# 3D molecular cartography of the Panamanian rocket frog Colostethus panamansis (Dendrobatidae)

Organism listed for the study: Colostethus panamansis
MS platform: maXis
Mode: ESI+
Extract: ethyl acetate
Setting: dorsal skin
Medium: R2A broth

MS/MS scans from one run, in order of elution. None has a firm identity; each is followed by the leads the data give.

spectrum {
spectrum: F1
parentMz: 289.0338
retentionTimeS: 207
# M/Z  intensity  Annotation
289.0315  7  C14H9O7+ precursor
279.0468  10
262.0437  17
261.0390  100  C13H9O6+ (loss of CO)
253.0130  8
243.0271  35  C13H7O5+ (loss of CH2O2)
225.0104  33
206.9991  19
182.0091  8
173.1060  8
169.0502  21
145.0749  8
126.0423  7
116.0815  11
}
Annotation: Ion formula probably C14H9O7+. Estimated probability 0.59.

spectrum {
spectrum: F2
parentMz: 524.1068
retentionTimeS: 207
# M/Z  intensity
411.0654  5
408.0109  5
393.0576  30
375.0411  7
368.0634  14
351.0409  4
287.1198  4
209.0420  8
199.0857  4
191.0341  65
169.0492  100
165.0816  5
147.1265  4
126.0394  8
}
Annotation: Ranked ion formulas (unconfirmed): C22H22NO14+ (score 0.18, explains 96%). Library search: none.

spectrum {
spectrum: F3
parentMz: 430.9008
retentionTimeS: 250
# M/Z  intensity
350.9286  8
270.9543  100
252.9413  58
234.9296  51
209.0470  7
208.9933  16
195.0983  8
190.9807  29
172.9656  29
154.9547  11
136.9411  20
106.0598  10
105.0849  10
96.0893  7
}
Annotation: Likely inorganic or metal-containing ion. Estimated probability 0.80.

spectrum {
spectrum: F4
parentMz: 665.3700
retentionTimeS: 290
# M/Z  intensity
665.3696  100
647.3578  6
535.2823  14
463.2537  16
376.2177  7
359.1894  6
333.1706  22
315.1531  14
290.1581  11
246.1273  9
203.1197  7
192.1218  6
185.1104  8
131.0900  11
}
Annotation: Losses from the precursor: H2O to 647.3578. No formula scored well. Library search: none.

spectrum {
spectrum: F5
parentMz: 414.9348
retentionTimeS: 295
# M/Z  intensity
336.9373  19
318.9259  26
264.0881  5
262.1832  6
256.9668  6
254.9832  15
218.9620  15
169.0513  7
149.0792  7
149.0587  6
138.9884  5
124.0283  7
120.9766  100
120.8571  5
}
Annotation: Likely inorganic or metal-containing ion. This scan alone may not settle the call. Estimated probability 0.76.

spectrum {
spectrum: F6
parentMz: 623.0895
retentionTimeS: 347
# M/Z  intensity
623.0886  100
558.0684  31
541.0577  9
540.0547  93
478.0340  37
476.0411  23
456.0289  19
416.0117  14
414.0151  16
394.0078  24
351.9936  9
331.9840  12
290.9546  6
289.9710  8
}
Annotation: Ranked ion formulas (unconfirmed): C18H29N2O18P2+ (score 0.11, explains 100%). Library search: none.

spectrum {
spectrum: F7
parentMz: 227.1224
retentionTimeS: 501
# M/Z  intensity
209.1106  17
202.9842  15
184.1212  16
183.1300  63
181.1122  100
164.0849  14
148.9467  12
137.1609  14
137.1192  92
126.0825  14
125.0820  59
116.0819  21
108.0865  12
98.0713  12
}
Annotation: Losses from the precursor: H2O to 209.1106. No formula scored well. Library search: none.

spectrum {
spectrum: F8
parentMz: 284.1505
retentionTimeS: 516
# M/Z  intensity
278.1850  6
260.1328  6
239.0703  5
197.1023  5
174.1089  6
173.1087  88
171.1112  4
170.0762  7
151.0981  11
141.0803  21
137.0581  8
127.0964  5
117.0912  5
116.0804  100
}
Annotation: No formula scored well. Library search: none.

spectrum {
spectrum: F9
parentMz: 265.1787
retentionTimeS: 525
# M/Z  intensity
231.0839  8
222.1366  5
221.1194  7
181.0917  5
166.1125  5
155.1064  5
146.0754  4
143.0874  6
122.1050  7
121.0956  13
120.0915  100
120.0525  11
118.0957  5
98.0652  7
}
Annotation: By mass alone: 118.0957 C4H12N3O+. Ranked ion formulas (unconfirmed): C16H25O3+ (score 0.24, explains 31%). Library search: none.

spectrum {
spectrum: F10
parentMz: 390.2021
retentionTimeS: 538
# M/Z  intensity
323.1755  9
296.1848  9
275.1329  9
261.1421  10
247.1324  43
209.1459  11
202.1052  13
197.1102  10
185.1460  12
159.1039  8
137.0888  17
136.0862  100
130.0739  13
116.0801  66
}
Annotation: By mass alone: 116.0801 C4H10N3O+. No formula scored well. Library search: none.

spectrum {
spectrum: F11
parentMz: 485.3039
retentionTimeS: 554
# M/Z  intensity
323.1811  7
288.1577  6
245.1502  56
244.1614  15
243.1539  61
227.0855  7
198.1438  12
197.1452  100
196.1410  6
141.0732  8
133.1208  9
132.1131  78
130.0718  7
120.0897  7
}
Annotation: Possibly a dimer of the ion at 243.1539. By mass alone: 133.1208 C7H17O2+, 132.1131 C5H14N3O+. No formula scored well. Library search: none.

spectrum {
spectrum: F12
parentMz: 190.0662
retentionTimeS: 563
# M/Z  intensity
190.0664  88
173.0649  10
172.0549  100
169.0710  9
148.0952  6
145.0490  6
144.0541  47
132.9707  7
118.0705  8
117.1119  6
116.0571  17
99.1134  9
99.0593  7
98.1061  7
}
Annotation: Losses from the precursor: H2O to 172.0549. No formula scored well. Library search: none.

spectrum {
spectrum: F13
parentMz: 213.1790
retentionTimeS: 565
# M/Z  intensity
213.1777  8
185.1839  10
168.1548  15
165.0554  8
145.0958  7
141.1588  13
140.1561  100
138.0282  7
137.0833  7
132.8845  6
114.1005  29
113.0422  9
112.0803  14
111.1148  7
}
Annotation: Losses from the precursor: CO to 185.1839. No formula scored well. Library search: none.

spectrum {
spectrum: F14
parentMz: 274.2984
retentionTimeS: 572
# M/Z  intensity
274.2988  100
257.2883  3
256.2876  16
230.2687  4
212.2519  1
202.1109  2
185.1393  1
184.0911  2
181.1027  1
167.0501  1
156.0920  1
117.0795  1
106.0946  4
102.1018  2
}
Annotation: Losses from the precursor: H2O to 256.2876. By mass alone: 102.1018 C4H12N3+. No formula scored well. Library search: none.

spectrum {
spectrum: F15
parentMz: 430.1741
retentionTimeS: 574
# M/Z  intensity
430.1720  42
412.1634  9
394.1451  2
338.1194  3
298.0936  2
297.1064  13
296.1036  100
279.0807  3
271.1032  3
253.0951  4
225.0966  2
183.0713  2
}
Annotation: Ranked ion formulas (unconfirmed): C19H28NO10+ (score 0.53, explains 92%). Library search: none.

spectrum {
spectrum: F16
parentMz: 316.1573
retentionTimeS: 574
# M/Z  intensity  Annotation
271.1492  7
270.1490  20  C17H20NO2+ (loss of CH2O2)
226.1196  6
225.1190  13
205.1183  9
189.0892  16
188.0870  100
170.0750  11
159.1046  32
153.0793  7
146.0724  47
144.0917  10
132.0916  19
130.0760  23
}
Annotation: Ion formula probably C18H22NO4+. This scan alone may not settle the call. Estimated probability 0.57.

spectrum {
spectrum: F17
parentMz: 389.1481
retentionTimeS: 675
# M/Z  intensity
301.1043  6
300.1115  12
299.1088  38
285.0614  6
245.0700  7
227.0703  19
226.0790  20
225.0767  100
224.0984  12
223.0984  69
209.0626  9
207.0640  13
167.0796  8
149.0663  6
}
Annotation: Ranked ion formulas (unconfirmed): C21H20F3N2O2+ (score 0.08, explains 100%). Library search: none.

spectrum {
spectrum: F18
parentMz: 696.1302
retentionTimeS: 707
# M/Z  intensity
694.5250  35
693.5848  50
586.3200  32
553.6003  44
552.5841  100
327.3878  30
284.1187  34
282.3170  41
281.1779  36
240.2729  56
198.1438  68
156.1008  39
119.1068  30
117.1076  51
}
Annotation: By mass alone: 119.1068 C6H15O2+. No formula scored well. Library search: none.

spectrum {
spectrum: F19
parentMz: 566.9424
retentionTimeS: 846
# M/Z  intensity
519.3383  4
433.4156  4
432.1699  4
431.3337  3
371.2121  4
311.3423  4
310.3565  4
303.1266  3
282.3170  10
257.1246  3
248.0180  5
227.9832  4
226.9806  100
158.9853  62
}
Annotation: Likely inorganic or metal-containing ion. This scan alone may not settle the call. Estimated probability 0.67.

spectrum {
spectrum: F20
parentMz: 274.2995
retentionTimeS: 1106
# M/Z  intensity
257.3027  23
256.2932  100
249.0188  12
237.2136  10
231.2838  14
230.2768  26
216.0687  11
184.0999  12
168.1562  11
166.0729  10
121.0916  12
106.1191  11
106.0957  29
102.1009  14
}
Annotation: No formula scored well. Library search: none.

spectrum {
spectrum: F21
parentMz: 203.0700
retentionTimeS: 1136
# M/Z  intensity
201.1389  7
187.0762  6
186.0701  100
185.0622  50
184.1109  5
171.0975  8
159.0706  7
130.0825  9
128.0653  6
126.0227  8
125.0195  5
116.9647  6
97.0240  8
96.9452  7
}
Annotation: Ion formula probably C12H11O3+. Some main peaks are unassigned, so the spectrum may be mixed.

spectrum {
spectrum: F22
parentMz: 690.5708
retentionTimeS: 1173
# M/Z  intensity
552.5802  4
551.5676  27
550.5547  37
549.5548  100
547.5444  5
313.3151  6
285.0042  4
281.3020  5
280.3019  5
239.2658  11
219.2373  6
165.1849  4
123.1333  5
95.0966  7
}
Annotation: Losses from the precursor: C2H8NO4P to 549.5548. Ranked ion formulas (unconfirmed): C42H76NO6+ (score 0.12, explains 58%). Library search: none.

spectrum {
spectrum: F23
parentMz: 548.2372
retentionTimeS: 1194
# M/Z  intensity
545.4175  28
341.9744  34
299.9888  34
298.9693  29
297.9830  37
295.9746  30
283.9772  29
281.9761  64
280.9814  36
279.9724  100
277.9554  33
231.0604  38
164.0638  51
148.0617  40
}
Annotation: Ranked ion formulas (unconfirmed): C21H42NO13S+ (score 0.24, explains 82%). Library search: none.

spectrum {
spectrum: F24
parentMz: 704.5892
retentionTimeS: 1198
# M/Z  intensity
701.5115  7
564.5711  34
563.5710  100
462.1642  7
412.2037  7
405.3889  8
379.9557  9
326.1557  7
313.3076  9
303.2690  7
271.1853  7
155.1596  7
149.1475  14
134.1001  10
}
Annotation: Losses from the precursor: C2H8NO4P to 563.5710. No formula scored well. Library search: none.

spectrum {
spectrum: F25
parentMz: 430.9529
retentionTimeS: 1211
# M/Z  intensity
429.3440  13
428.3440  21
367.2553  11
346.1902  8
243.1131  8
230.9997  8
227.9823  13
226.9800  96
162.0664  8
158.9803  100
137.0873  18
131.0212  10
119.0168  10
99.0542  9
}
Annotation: Likely inorganic or metal-containing ion. This scan alone may not settle the call. Estimated probability 0.63.

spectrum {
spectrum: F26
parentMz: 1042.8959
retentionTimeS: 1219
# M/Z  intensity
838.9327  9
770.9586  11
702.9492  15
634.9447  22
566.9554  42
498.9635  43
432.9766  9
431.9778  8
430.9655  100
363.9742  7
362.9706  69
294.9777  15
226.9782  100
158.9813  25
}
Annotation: Ion formula probably C63H121NNaO8+. Another ion of the same compound would help confirm this. Some main peaks are unassigned, so the spectrum may be mixed.
